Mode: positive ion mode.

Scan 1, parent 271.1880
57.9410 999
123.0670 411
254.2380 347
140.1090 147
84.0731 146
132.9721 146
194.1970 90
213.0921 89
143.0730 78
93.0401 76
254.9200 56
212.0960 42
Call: Best ion formula, uncertain: C13H28NaO4+. This ion alone may not settle the call. Some main peaks are unassigned, so the spectrum may be mixed. tR 14.8 min.

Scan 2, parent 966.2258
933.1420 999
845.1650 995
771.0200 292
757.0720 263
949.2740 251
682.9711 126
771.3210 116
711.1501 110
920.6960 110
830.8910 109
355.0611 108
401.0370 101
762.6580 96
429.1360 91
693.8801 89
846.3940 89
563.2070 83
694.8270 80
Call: Likely siloxane background ion. A better scan would help confirm this. tR 15.5 min.

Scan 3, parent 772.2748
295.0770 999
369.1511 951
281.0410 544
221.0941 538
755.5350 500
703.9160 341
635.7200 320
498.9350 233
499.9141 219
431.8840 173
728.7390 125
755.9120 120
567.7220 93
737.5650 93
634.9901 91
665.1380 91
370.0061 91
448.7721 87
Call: Likely siloxane background ion. A better scan would help confirm this. tR 15.8 min.

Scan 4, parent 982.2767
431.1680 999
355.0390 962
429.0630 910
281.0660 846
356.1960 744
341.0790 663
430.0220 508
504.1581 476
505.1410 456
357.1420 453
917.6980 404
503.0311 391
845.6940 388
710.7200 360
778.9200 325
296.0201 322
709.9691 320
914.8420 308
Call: Likely siloxane background ion. A better scan would help confirm this. tR 16.0 min.

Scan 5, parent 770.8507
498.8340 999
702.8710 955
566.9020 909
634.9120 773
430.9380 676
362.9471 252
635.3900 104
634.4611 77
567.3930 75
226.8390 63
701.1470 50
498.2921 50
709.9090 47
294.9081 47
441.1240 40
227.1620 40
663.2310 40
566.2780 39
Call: Reads as salt cluster ion (C11H7O18F6Na10+). A better scan would help confirm this. tR 16.0 min.

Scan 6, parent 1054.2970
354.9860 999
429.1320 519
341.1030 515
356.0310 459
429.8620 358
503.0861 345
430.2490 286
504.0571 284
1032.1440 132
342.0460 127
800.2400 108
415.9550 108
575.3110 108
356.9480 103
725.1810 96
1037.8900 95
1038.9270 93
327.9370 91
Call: Likely siloxane background ion. A better scan would help confirm this. tR 16.2 min.

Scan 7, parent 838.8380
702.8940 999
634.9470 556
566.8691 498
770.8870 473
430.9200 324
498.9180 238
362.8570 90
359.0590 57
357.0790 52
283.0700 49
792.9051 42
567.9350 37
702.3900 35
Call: Reads as salt cluster ion (C12H8O20F6Na11+). A better scan would help confirm this. tR 16.3 min.

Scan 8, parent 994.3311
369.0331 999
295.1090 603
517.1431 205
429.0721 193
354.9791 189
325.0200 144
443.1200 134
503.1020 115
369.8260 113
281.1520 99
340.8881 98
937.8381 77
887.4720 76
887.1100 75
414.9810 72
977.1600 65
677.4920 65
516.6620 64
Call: Likely siloxane background ion. A better scan would help confirm this. tR 16.5 min.

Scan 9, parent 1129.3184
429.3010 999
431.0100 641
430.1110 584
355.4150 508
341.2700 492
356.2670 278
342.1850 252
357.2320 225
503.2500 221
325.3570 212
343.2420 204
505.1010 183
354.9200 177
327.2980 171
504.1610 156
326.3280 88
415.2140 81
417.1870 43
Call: Likely siloxane background ion. A better scan would help confirm this. tR 16.6 min.

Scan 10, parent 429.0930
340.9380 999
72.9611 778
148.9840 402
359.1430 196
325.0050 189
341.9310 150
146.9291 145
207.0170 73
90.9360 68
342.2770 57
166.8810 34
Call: Likely inorganic or metal-containing ion. tR 16.7 min.

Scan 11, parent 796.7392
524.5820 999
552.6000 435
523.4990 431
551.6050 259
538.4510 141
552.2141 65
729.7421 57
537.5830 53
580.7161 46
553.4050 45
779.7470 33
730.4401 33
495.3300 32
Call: Best ion formula, uncertain: C49H98NO6+. A better scan would help confirm this. tR 17.2 min.

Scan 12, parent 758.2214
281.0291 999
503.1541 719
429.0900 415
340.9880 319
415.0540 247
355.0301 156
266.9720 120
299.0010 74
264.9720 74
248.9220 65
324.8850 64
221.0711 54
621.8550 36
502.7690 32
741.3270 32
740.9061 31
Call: Likely siloxane background ion. A better scan would help confirm this. tR 17.8 min.

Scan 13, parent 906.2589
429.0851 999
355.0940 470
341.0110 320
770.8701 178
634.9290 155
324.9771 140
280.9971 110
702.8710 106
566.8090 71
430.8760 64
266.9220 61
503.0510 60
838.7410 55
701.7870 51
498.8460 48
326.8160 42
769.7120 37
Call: Likely siloxane background ion. A better scan would help confirm this. tR 17.9 min.

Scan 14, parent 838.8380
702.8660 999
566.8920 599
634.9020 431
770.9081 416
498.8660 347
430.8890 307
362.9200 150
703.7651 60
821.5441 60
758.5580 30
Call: Reads as salt cluster ion (C12H8O20F6Na11+). A better scan would help confirm this. tR 17.9 min.

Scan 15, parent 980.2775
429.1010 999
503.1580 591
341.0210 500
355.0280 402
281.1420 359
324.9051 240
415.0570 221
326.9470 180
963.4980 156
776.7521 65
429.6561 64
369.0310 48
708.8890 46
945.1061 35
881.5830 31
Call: Likely siloxane background ion. A better scan would help confirm this. tR 18.0 min.

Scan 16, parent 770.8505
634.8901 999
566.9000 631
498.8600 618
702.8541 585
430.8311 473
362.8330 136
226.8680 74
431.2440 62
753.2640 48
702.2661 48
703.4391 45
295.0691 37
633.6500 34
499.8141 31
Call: Reads as salt cluster ion (C11H7O18F6Na10+). A better scan would help confirm this. tR 18.0 min.

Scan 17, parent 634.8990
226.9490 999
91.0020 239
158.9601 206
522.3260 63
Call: Likely inorganic or metal-containing ion. tR 18.9 min.

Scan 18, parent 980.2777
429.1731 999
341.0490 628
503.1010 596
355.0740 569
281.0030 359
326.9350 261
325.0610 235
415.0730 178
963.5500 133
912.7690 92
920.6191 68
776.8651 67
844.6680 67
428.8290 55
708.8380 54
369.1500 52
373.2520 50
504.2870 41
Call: Likely siloxane background ion. A better scan would help confirm this. tR 19.2 min.

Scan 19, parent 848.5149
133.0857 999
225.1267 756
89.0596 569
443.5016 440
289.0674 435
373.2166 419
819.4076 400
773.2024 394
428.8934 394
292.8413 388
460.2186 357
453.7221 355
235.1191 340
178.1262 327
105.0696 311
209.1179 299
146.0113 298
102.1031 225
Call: Small ions: 133.0857 C6H13O3+, 105.0696 C8H9+, 89.0596 C4H9O2+. Often a marker: 133.0857 (polyethylene glycol unit), 89.0596 (polyethylene glycol unit); isomers are possible. tR 19.2 min.

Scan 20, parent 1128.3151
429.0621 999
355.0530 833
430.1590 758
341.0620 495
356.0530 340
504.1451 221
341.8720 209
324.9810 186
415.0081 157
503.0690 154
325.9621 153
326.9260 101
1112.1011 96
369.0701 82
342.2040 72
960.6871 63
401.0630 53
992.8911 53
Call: Likely siloxane background ion. A better scan would help confirm this. tR 19.9 min.

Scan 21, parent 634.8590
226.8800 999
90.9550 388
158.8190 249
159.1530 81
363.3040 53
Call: Likely inorganic or metal-containing ion. tR 20.4 min.

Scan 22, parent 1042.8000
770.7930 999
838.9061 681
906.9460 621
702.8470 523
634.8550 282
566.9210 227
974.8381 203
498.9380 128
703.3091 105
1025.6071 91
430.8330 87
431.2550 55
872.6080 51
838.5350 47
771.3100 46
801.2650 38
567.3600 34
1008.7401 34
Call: Reads as salt cluster ion (C15H11O26F6Na14+). A better scan would help confirm this. tR 20.7 min.

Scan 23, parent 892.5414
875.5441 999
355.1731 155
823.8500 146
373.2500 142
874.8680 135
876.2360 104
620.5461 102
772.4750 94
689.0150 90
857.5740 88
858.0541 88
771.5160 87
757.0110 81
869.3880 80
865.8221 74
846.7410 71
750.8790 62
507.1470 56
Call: Best ion formula, uncertain: C48H78NO14+. tR 20.8 min.

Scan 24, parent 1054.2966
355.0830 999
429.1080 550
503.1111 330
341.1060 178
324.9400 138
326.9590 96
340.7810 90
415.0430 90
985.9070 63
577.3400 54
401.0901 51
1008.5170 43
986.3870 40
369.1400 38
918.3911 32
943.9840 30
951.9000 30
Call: Likely siloxane background ion. A better scan would help confirm this. tR 21.0 min.

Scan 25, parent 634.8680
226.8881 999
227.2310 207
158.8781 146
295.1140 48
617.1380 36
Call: Likely inorganic or metal-containing ion. tR 21.1 min.

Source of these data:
Organism: Komagataella phaffii
Instrument: Orbitrap ID-X
Preparation in this study: Reverse phase Acquity HSS T3 column (2.1x150 mm, 1.8 um), ACN/water and IPA/ACN with ammonium formate and formic acid, 23 min gradient; Orbitrap ID-X, positive mode, MSn with ion trap MS3.
Sample: material: yeast cells; method: reverse phase, positive mode, MSn (MS3) on Orbitrap ID-X
Dataset: Komagataella phaffii lipids RP IDX
Repository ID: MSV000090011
